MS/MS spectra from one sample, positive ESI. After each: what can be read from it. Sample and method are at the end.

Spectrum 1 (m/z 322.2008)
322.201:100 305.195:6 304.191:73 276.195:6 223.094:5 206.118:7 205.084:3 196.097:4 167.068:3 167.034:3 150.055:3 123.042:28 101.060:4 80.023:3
C18H28NO4+; most likely C18H27NO4 as [M+H]+. No structure assigned. (p = 0.74). tR 190 s.
Ranked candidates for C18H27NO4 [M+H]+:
- 7-[5-[(E)-3-oxooct-1-enyl]-1,3-oxazol-4-yl]heptanoic acid, CCCCCC(=O)C=Cc1ocnc1CCCCCCC(=O)O, p=5%
- 4-(10-carboxydecylamino)benzoic acid, O=C(O)CCCCCCCCCCNc1ccc(C(=O)O)cc1, p=5%
- none of these, p=90%
Peaks:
- 101.060 = C5H9O2+
- 150.055 = C8H8NO2+
- 196.097 = C10H14NO3+
- 206.118 = C12H16NO2+
- 276.195 = C17H26NO2+ loss of CH2O2
- 304.191 = C18H26NO3+ loss of H2O
- 322.201 = C18H28NO4+ precursor

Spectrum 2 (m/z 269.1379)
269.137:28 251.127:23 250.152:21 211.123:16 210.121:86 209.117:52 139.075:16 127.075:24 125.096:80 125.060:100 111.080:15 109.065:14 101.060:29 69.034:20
C14H21O5+; most likely C14H20O5 as [M+H]+. No structure assigned. (p = 0.84). tR 191 s.
Peaks:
- 69.034 = C4H5O+
- 101.060 = C5H9O2+
- 109.065 = C7H9O+
- 111.080 = C7H11O+
- 125.060 = C7H9O2+
- 127.075 = C7H11O2+
- 139.075 = C8H11O2+
- 209.117 = C12H17O3+ loss of C2H4O2
- 251.127 = C14H19O4+ loss of H2O
- 269.137 = C14H21O5+ precursor

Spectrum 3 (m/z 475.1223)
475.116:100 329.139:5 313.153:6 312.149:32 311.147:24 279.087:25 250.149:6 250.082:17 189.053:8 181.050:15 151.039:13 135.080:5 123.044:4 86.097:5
Small ions: 135.080 C9H11O+, 123.044 C7H7O2+, 86.097 C5H12N+. Commonly read as 86.097 (leucine or isoleucine immonium), though other structures fit. No confident formula. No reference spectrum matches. tR 180 s.

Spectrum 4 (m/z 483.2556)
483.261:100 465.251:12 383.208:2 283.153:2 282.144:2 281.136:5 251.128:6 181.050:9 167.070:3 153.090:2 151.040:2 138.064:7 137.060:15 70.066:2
Small ions: 70.066 C4H8N+. Commonly read as 70.066 (proline immonium), though other structures fit. No confident formula. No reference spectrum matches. tR 188 s.

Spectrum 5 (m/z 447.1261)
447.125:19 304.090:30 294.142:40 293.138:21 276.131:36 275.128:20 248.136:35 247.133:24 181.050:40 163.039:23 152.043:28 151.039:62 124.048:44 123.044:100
Tentative composition C20H24NaO10+. A better scan would help confirm this. (p = 0.82). tR 177 s.
Peaks:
- 123.044 = C7H7O2+
- 151.039 = C8H7O3+
- 163.039 = C9H7O3+
- 181.050 = C9H9O4+
- 247.133 = C15H19O3+
- 275.128 = C16H19O4+
- 293.138 = C16H21O5+
- 447.125 = C20H24NaO10+ precursor

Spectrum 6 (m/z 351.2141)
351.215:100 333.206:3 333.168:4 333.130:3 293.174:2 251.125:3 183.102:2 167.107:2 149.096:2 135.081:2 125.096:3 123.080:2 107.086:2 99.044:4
Tentative composition C18H32NaO5+. This spectrum alone may not be enough to confirm it. (p = 0.65). tR 194 s.
Peaks:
- 99.044 = C5H7O2+
- 107.086 = C8H11+
- 123.080 = C8H11O+
- 135.081 = C9H11O+
- 149.096 = C10H13O+
- 167.107 = C10H15O2+
- 183.102 = C10H15O3+
- 251.125 = C12H20NaO4+
- 351.215 = C18H32NaO5+ precursor

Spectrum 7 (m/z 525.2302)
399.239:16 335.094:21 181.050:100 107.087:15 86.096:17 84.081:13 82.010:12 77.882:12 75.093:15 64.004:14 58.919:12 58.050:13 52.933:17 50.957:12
Small ions: 86.096 C5H12N+, 84.081 C5H10N+. Commonly read as 86.096 (leucine or isoleucine immonium), though other structures fit. No confident formula. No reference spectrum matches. tR 179 s.

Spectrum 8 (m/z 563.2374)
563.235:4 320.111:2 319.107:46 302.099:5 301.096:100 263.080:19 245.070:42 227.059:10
Ranked ion formulas (unconfirmed): C27H41NaO9P+ 0.24. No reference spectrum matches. tR 188 s.

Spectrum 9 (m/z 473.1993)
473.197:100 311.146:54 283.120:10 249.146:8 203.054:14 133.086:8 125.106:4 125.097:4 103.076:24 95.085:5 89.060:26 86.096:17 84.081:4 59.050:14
Precursor loses C6H10O5 to 311.146. Small ions: 133.086 C6H13O3+, 103.076 C5H11O2+, 95.085 C7H11+, 89.060 C4H9O2+, 86.096 C5H12N+, 84.081 C5H10N+, 59.050 C3H7O+. Commonly read as 89.060 (polyethylene glycol unit), 86.096 (leucine or isoleucine immonium), though other structures fit. No confident formula. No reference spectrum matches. tR 181 s.

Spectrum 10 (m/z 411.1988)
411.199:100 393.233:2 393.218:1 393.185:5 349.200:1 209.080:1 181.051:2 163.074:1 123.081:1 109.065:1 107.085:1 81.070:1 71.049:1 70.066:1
Small ions: 123.081 C8H11O+, 109.065 C7H9O+, 107.085 C8H11+, 81.070 C6H9+, 71.049 C4H7O+, 70.066 C4H8N+. Commonly read as 70.066 (proline immonium), though other structures fit. No confident formula. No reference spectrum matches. tR 174 s.

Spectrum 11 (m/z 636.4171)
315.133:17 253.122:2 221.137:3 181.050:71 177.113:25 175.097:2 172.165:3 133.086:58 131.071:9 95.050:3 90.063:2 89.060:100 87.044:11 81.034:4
Tentative composition C28H62NO14+. (p = 0.54). tR 182 s.
Ranked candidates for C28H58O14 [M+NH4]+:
- OCCOCCOCCOCCOCCOCCOCCCCOCCOCCOCCOCCOCCOCCO (in silico), p=14%
- none of these, p=86%
Peaks:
- 87.044 = C4H7O2+
- 89.060 = C4H9O2+
- 131.071 = C6H11O3+
- 133.086 = C6H13O3+
- 177.113 = C8H17O4+
- 181.050 = C9H9O4+

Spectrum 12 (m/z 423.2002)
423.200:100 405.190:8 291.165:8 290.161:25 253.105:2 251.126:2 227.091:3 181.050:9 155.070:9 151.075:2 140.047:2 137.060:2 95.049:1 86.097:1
Precursor loses H2O to 405.190. Small ions: 155.070 C8H11O3+, 95.049 C6H7O+, 86.097 C5H12N+. Ranked ion formulas (unconfirmed): C21H28N4NaO4+ 0.08. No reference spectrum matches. tR 172 s.

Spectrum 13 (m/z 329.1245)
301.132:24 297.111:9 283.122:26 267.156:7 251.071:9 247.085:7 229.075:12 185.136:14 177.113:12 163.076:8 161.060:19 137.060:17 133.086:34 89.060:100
Small ions: 133.086 C6H13O3+, 89.060 C4H9O2+. Commonly read as 133.086 (polyethylene glycol unit), 89.060 (polyethylene glycol unit), though other structures fit. Ranked ion formulas (unconfirmed): C16H17N4O4+ 0.44. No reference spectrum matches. tR 184 s.

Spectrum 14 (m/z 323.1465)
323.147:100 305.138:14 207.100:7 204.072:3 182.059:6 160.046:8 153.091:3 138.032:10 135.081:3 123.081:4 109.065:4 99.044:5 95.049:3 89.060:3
C15H24NaO6+; most likely C15H24O6 as [M+Na]+. No structure assigned. A better scan would help confirm this. (p = 0.74). tR 181 s.
Ranked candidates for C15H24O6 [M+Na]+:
- 4,8,12-triethyl-1,5,9-trioxacyclododecane-2,6,10-trione, CCC1CC(=O)OC(CC)CC(=O)OC(CC)CC(=O)O1, p=4%
- CC1(C)COC(=O)C(C)(C)COC(=O)C(C)(C)COC1=O, p=4%
- COC12CC3OCCCC3OC1(O)CC1OCCCC1O2, p=3%
- none of these, p=89%
Peaks:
- 89.060 = C4H9O2+
- 95.049 = C6H7O+
- 99.044 = C5H7O2+
- 109.065 = C7H9O+
- 123.081 = C8H11O+
- 135.081 = C9H11O+
- 153.091 = C9H13O2+
- 207.100 = C10H16NaO3+
- 323.147 = C15H24NaO6+ precursor

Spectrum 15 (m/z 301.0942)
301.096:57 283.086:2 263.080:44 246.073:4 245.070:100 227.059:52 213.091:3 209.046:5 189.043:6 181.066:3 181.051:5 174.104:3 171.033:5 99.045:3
Likely metal adduct ion. (p = 0.64). tR 188 s.

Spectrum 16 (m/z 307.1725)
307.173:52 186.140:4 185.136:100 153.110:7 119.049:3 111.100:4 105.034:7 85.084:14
Ranked ion formulas (unconfirmed): C18H27O2S+ 0.59. Assuming C18H27O2S+: assigned ions: 185.136 C11H21S+, 105.034 C7H5O+. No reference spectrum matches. tR 184 s.

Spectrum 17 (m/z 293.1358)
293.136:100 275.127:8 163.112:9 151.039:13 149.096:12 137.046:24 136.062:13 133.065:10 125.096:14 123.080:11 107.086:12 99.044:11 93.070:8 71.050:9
Composition C14H22NaO5+; not identified further. Another ion of the same compound would help confirm this. (p = 0.96). tR 182 s.
Peaks:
- 71.050 = C4H7O+
- 93.070 = C7H9+
- 99.044 = C5H7O2+
- 107.086 = C8H11+
- 123.080 = C8H11O+
- 133.065 = C9H9O+
- 149.096 = C10H13O+
- 151.039 = C8H7O3+
- 163.112 = C11H15O+
- 293.136 = C14H22NaO5+ precursor

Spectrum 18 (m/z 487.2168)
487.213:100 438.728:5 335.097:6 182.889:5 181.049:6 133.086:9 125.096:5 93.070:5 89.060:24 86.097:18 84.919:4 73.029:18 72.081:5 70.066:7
Small ions: 133.086 C6H13O3+, 93.070 C7H9+, 89.060 C4H9O2+, 86.097 C5H12N+, 73.029 C3H5O2+, 72.081 C4H10N+, 70.066 C4H8N+. Commonly read as 133.086 (polyethylene glycol unit), 89.060 (polyethylene glycol unit), 86.097 (leucine or isoleucine immonium), though other structures fit. No confident formula. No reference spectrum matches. tR 183 s.

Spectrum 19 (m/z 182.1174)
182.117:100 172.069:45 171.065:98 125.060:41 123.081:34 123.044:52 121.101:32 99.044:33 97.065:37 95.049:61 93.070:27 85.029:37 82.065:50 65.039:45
Composition C10H16NO2+; not identified further. (p = 0.99). tR 185 s.
Peaks:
- 65.039 = C5H5+
- 82.065 = C5H8N+
- 85.029 = C4H5O2+ loss of C6H11N
- 93.070 = C7H9+ loss of C3H7NO2
- 95.049 = C6H7O+ loss of C4H9NO
- 97.065 = C6H9O+ loss of C4H7NO
- 99.044 = C5H7O2+ loss of C5H9N
- 123.044 = C7H7O2+ loss of C3H9N
- 123.081 = C8H11O+ loss of C2H5NO
- 125.060 = C7H9O2+ loss of C3H7N
- 182.117 = C10H16NO2+ precursor

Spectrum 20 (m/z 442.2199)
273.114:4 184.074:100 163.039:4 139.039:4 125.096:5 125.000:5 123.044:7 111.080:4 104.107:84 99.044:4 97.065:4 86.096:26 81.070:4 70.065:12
C18H37NO9P+; most likely C18H36NO9P as [M+H]+. No structure assigned. (p = 0.88). tR 183 s.
Peaks:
- 70.065 = C4H8N+
- 81.070 = C6H9+
- 86.096 = C5H12N+
- 104.107 = C5H14NO+
- 111.080 = C7H11O+
- 123.044 = C7H7O2+
- 125.000 = C2H6O4P+
- 184.074 = C5H15NO4P+

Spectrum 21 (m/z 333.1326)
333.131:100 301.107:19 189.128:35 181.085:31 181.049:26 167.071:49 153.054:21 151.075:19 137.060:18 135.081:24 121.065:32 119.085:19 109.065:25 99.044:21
Possibly a dimer of the ion at 167.071. Precursor loses CH4O to 301.107. Ranked ion formulas (unconfirmed): C18H21O6+ 0.85. Assuming C18H21O6+: fragment formulas: 301.107 C17H17O5+, 189.128 C13H17O+, 181.085 C10H13O3+, 181.049 C9H9O4+, 167.071 C9H11O3+, 153.054 C8H9O3+, 151.075 C9H11O2+, 137.060 C8H9O2+, 135.081 C9H11O+, 121.065 C8H9O+, 119.085 C9H11+, 109.065 C7H9O+, 99.044 C5H7O2+. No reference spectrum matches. tR 178 s.

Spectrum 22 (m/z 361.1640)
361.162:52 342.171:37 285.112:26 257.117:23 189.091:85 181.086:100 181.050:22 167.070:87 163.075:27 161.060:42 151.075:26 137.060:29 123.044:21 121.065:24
Possibly a dimer of the ion at 181.086. Small ions: 123.044 C7H7O2+, 121.065 C8H9O+. No confident formula. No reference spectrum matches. tR 181 s.

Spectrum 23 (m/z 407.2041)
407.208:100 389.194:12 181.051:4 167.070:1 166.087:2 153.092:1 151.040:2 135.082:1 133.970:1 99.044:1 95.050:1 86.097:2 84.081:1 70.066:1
Precursor loses H2O to 389.194. Small ions: 99.044 C5H7O2+, 95.050 C6H7O+, 86.097 C5H12N+, 84.081 C5H10N+, 70.066 C4H8N+. No confident formula. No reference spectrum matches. tR 170 s.

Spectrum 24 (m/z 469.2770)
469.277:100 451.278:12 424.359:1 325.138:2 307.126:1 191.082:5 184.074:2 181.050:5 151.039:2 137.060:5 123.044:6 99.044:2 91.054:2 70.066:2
Small ions: 123.044 C7H7O2+, 99.044 C5H7O2+, 91.054 C7H7+, 70.066 C4H8N+. No confident formula. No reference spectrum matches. tR 180 s.

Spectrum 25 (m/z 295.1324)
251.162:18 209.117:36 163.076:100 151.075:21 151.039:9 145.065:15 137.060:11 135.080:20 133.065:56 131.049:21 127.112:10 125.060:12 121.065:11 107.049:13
Tentative composition C19H19O3+. (p = 0.56). tR 187 s.
Peaks:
- 107.049 = C7H7O+
- 121.065 = C8H9O+
- 125.060 = C7H9O2+
- 131.049 = C9H7O+
- 133.065 = C9H9O+
- 135.080 = C9H11O+
- 137.060 = C8H9O2+
- 145.065 = C10H9O+
- 151.039 = C8H7O3+
- 151.075 = C9H11O2+
- 163.076 = C10H11O2+

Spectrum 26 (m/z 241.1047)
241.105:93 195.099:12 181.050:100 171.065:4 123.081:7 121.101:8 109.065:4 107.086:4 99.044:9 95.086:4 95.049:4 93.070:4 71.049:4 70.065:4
Tentative composition C10H18NaO5+. A better scan would help confirm this. tR 178 s.

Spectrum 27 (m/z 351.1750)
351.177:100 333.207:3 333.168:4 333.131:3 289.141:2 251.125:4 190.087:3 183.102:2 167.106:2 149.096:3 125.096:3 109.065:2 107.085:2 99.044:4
Small ions: 149.096 C10H13O+, 109.065 C7H9O+, 107.085 C8H11+, 99.044 C5H7O2+. No confident formula. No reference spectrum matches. tR 194 s.

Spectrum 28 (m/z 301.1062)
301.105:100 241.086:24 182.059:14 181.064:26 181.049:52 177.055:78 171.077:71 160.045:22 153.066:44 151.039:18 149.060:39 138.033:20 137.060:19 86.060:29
Precursor loses C2H4O2 to 241.086. Small ions: 171.077 C7H11N2O3+, 153.066 C7H9N2O2+, 86.060 C4H8NO+. No confident formula. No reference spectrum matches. tR 176 s.

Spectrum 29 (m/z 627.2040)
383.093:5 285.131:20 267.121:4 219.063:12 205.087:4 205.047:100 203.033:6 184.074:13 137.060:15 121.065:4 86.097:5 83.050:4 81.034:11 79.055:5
Tentative composition C30H36NaO13+. (p = 0.63). tR 192 s.
Peaks:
- 79.055 = C6H7+
- 81.034 = C5H5O+
- 83.050 = C5H7O+
- 121.065 = C8H9O+
- 137.060 = C8H9O2+
- 184.074 = C9H12O4+•
- 203.033 = C9H8NaO4+
- 205.047 = C9H10NaO4+
- 205.087 = C12H13O3+
- 219.063 = C10H12NaO4+
- 267.121 = C12H20NaO5+
- 285.131 = C12H22NaO6+

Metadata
Source: Homo sapiens
Mass spectrometer: Q Exactive
Preparation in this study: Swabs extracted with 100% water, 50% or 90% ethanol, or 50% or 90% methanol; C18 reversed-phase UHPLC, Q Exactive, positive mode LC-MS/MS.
Swab type: S3
Material: feces
Extract: 90% ethanol
Method: C18 RP-UHPLC Q Exactive positive
Dataset: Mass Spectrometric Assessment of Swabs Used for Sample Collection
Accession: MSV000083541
